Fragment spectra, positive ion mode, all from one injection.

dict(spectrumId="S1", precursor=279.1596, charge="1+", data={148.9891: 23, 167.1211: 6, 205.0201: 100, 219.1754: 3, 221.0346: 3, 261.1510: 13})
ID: Composition C16H23O4+; not identified further. A better scan would help confirm this. Some main peaks are unassigned, so the spectrum may be mixed. RT 15.9 min.

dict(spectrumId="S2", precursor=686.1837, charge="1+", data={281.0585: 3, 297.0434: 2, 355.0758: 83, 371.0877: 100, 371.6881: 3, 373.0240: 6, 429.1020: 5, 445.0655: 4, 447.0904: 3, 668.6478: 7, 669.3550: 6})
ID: Reads as siloxane background ion. A better scan would help confirm this. Confidence 0.93. RT 16.0 min.

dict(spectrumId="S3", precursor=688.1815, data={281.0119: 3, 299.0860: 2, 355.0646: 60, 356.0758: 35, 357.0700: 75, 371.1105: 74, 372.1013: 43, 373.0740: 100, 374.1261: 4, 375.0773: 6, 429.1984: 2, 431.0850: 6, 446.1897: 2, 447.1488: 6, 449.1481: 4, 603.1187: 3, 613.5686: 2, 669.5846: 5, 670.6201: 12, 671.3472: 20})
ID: Reads as siloxane background ion. A better scan would help confirm this. Confidence 0.93. RT 16.0 min.

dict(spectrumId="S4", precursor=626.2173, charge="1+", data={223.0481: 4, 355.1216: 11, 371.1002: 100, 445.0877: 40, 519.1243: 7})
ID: Reads as siloxane background ion. A better scan would help confirm this. Confidence 0.93. RT 16.1 min.

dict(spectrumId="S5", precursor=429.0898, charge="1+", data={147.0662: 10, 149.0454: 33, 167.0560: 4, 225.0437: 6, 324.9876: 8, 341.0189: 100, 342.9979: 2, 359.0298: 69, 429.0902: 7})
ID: Reads as siloxane background ion. Confidence 0.95. RT 16.1 min.

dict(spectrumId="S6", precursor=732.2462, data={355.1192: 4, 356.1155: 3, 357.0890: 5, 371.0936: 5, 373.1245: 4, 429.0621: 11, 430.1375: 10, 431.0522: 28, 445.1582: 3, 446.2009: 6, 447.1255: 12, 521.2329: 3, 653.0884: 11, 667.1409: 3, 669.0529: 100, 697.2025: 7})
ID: Reads as siloxane background ion. A better scan would help confirm this. Confidence 0.93. RT 16.2 min.

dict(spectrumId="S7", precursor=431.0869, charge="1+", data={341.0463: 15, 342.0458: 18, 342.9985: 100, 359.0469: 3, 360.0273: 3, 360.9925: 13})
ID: Tentative formulas, best first: C15H19N4O9S+ 0.09. RT 16.2 min.

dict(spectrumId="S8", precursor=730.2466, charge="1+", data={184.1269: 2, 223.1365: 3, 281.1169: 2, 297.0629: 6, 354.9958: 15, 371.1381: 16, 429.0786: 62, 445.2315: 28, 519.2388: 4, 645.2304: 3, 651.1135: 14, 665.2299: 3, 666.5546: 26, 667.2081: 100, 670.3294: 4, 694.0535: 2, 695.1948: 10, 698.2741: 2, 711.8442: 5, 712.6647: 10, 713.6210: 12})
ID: Reads as siloxane background ion. A better scan would help confirm this. Confidence 0.93. RT 16.3 min.

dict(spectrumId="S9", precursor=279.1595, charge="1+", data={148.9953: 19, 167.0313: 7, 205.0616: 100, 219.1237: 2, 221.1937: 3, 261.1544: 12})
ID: Composition C16H23O4+; not identified further. A better scan would help confirm this. Some main peaks are unassigned, so the spectrum may be mixed. RT 16.3 min.

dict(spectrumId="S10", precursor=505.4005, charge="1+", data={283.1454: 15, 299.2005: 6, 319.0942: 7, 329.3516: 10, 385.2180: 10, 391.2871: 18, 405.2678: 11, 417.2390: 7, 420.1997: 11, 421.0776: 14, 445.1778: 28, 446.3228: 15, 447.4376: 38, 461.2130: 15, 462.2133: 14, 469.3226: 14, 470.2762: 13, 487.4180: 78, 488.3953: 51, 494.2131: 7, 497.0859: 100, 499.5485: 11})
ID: Tentative composition C30H53N2O4+. A better scan would help confirm this. RT 16.4 min.

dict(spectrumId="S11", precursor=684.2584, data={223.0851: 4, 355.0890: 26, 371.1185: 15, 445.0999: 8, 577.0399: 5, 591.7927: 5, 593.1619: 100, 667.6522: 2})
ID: Reads as siloxane background ion. A better scan would help confirm this. Confidence 0.93. RT 16.4 min.

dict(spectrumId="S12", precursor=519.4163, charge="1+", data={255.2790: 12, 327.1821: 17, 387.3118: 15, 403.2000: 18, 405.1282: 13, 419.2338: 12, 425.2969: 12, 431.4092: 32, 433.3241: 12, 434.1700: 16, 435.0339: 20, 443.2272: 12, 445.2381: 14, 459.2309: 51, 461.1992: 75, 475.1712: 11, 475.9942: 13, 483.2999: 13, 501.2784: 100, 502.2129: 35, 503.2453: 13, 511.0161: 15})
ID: Tentative composition C31H55N2O4+. A better scan would help confirm this. RT 16.4 min.

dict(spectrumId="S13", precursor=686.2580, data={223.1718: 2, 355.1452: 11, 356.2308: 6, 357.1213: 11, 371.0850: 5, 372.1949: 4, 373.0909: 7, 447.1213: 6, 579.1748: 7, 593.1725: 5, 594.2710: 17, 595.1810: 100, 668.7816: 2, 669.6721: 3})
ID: Reads as siloxane background ion. A better scan would help confirm this. Confidence 0.93. RT 16.4 min.

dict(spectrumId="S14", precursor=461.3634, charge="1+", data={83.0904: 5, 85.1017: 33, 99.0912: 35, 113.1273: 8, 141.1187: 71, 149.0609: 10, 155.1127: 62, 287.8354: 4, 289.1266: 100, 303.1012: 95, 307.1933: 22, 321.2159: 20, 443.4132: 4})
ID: Composition C29H49O4+; not identified further. A better scan would help confirm this. Some main peaks are unassigned, so the spectrum may be mixed. RT 16.7 min.

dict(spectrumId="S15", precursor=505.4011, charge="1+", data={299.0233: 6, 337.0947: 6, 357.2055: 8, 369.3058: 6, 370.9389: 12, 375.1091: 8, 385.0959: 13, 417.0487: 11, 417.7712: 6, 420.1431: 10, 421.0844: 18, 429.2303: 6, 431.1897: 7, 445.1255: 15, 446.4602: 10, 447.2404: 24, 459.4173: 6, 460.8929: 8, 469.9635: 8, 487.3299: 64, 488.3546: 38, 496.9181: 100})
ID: Tentative composition C30H53N2O4+. A better scan would help confirm this. RT 16.7 min.

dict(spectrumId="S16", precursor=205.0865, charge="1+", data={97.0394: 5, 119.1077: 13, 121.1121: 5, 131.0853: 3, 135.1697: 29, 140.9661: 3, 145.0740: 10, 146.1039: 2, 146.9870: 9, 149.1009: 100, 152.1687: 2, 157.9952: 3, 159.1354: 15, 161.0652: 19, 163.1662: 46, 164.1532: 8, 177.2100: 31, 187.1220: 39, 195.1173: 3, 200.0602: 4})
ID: Composition C12H13O3+; not identified further. A better scan would help confirm this. Some main peaks are unassigned, so the spectrum may be mixed. RT 16.8 min.

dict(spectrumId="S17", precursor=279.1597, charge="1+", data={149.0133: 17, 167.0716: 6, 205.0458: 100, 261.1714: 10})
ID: Composition C16H23O4+; not identified further. A better scan would help confirm this. Some main peaks are unassigned, so the spectrum may be mixed. RT 16.8 min.

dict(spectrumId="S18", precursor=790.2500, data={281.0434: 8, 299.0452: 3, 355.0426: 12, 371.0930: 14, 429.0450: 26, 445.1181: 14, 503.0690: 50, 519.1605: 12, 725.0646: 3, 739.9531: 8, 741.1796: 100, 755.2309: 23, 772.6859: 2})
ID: Reads as siloxane background ion. A better scan would help confirm this. Confidence 0.93. RT 17.1 min.

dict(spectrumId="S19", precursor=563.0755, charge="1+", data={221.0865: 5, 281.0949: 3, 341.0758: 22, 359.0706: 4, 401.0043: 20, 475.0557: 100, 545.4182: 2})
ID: Reads as siloxane background ion. A better scan would help confirm this. Confidence 0.93. RT 17.2 min.

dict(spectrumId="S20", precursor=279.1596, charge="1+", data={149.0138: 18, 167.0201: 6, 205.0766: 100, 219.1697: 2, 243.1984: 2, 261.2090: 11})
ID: Composition C16H23O4+; not identified further. A better scan would help confirm this. Some main peaks are unassigned, so the spectrum may be mixed. RT 17.2 min.

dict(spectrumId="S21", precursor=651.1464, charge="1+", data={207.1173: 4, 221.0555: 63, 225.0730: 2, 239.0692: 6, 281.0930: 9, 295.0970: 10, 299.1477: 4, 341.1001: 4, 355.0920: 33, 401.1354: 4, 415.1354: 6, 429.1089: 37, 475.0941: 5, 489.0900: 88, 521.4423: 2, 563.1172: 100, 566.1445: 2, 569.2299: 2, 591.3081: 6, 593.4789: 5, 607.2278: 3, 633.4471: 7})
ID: Reads as siloxane background ion. A better scan would help confirm this. Confidence 0.93. RT 17.3 min.

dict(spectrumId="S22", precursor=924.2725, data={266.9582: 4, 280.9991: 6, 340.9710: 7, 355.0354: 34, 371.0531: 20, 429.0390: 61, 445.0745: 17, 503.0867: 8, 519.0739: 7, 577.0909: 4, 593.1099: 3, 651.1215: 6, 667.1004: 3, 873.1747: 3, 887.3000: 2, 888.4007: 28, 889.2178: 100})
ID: Reads as siloxane background ion. A better scan would help confirm this. Confidence 0.93. RT 17.3 min.

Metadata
Acquired on: LTQ Velos ETD
Sample metadata: method: lipidomics LC-MS/MS positive mode; run type: blank
Dataset: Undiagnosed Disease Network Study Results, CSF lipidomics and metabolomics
